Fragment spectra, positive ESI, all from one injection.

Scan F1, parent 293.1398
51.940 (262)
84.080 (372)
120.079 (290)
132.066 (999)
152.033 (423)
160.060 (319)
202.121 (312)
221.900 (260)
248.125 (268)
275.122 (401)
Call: Fragments with one fitting formula: 84.080 C5H10N+. Commonly read as 84.080 (lysine or pipecolate immonium), though other structures fit.

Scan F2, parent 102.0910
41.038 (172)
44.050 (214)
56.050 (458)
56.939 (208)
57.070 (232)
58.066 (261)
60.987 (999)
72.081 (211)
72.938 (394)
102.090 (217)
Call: Tentative composition C5H12NO+.

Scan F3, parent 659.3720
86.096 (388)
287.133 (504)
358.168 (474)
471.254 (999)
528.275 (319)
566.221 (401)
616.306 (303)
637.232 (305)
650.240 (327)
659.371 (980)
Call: Fragments with one fitting formula: 86.096 C5H12N+. Commonly read as 86.096 (leucine or isoleucine immonium), though other structures fit.

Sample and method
Sample origin: Homo sapiens
Acquired on: 6545 Q-TOF LC/MS
Title: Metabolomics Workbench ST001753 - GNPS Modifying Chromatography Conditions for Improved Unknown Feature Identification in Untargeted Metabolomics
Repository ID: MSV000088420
